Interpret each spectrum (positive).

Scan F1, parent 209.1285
**abundant** 153.1389 [C9H17N2+ loss of C2O2], 209.1290 [precursor]
**less abundant** 124.1121 [C8H14N+ loss of C3H3NO2], 149.0599 [C9H9O2+ loss of C2H8N2], 181.1341 [C10H17N2O+ loss of CO], 186.9655, 203.9382
**low abundance** 68.0498 [C4H6N+], 70.0655 [C4H8N+], 84.9928, 107.0852 [C8H11+], 111.1009, 114.0550 [C5H8NO2+ loss of C6H9N], 124.9770, 125.0713 [C6H9N2O+ loss of C5H8O], 138.0930, 152.0592, 162.8589
Interpretation: Composition C11H17N2O2+; not identified further. This scan alone may not settle the call. Confidence 0.96. tR 162 s.

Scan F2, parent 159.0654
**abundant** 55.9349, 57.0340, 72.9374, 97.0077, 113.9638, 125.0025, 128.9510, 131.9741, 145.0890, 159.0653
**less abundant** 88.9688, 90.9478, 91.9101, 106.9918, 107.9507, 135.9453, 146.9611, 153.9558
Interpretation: Ion formula probably C7H11O4+. This scan alone may not settle the call. Some main peaks are unassigned, so the spectrum may be mixed. tR 163 s.

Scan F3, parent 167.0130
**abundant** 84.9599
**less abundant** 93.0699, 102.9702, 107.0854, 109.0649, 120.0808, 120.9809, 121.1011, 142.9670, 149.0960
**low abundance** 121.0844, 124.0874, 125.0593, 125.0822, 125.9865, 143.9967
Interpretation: Likely calcium adduct ion: CaC5H7N2O2+. Confidence 0.54. tR 163 s.

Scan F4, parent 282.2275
**abundant** 59.0496 [C3H7O+], 89.0598 [C4H9O2+], 103.0753 [C5H11O2+]
**less abundant** 60.0529, 70.0655, 90.0628, 123.0721, 133.0854 [C6H13O3+], 149.0222
**low abundance** 52.9361, 76.0606, 184.0259
Interpretation: Ion C13H32NO5+, likely [M+NH4]+ of C13H28O5; structure open. Confidence 0.81. tR 164 s.

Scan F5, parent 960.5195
**abundant** 70.0655 [C4H8N+], 98.0599 [C5H8NO+], 126.0551 [C6H8NO2+], 195.1134 [C10H15N2O2+], 279.1329, 376.1878
**less abundant** 66.9432, 72.0812 [C4H10N+], 158.0537, 167.1176 [C9H15N2O+], 169.1334 [C9H17N2O+], 183.1417, 197.1280 [C10H17N2O2+], 414.8493, 570.2917
**low abundance** 54.0581, 125.9785
Interpretation: Ion formula probably C49H70N9O11+. Confidence 0.58. tR 169 s.

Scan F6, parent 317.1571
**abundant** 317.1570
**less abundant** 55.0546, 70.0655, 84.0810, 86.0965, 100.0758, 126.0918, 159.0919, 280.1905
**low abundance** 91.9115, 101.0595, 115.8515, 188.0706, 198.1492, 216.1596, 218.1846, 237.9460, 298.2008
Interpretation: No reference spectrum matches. No confident formula. Fragments with one fitting formula: 159.0919 C10H11N2+, 126.0918 C7H12NO+, 100.0758 C5H10NO+, 86.0965 C5H12N+, 84.0810 C5H10N+, 70.0655 C4H8N+, 55.0546 C4H7+. Commonly read as 159.0919 (tryptophan immonium), 86.0965 (leucine or isoleucine immonium), 84.0810 (lysine or pipecolate immonium), though other structures fit. tR 169 s.

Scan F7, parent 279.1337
**abundant** 70.0655 [C4H8N+]
**less abundant** 124.0867, 156.0116, 204.0441, 279.1342 [precursor]
**low abundance** 71.0689, 108.0447 [C6H6NO+], 120.0808 [C8H10N+]
Interpretation: [M+H]+ of C14H18N2O4; probably prolyltyrosine, O=C(O)C(Cc1ccc(O)cc1)NC(=O)C1CCCN1 or a near isomer. Confidence 0.72. tR 172 s.
Candidates for C14H18N2O4 [M+H]+, with the chance of each: prolyltyrosine, O=C(O)C(Cc1ccc(O)cc1)NC(=O)C1CCCN1, p=72% | none of these, p=28%

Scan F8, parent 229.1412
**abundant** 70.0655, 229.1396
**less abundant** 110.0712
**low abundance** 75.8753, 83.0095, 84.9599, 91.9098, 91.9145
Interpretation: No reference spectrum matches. No confident formula. Fragments with one fitting formula: 110.0712 C5H8N3+, 70.0655 C4H8N+. Commonly read as 70.0655 (proline immonium), though other structures fit. tR 173 s.

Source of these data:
Sample origin: Homo sapiens
Instrument: Q Exactive
Time: 16:00 h
Extract: 80% methanol
Material: saliva
Dataset: SEED - Saliva Dataset
